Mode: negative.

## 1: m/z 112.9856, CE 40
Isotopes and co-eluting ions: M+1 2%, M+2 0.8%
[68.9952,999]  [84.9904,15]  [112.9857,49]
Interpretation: [M-H]- of C2HF3O2, probably Trifluoroacetic acid, O=C(O)C(F)(F)F. Class: Carboxylic acids and derivatives. (p = 0.81). RT = 9.7 min.
Structure candidates for C2HF3O2 [M-H]-, most likely first: Trifluoroacetic acid, O=C(O)C(F)(F)F, p=0.81; something else, p=0.19
Fragment ions: m/z 112.9857 precursor; m/z 68.9952 CF3- (CO2 lost)

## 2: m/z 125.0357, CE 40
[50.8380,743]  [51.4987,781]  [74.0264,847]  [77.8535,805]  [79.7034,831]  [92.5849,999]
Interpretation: The ion is C5H5N2O2-. This scan alone may not settle the call. Some main peaks are unassigned, so the spectrum may be mixed. RT = 9.7 min

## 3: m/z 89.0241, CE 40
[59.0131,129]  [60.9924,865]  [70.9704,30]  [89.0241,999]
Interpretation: Ion formula probably C3H5O3-. (p = 0.54) The spectrum may be mixed. RT = 9.7 min.
Structure candidates for C3H6O3 [M-H]-, most likely first: Methoxyacetic acid, COCC(=O)O, p=0.18; something else, p=0.82
Fragment ions: m/z 89.0241 precursor; m/z 60.9924 CHO3- (C2H4 lost); m/z 59.0131 C2H3O2- (CH2O lost)

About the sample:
Species: Canis lupus familiaris
Mass spectrometer: Thermo Q Exactive Orbitrap
Preparation in this study: Serum (100 µL) precipitated with 8:1:1 acetonitrile:methanol:acetone, dried, reconstituted in 0.1% formic acid; reversed-phase C18-PFP UHPLC, Q Exactive Orbitrap, positive and negative ESI separate injections.
Material: serum
Sample: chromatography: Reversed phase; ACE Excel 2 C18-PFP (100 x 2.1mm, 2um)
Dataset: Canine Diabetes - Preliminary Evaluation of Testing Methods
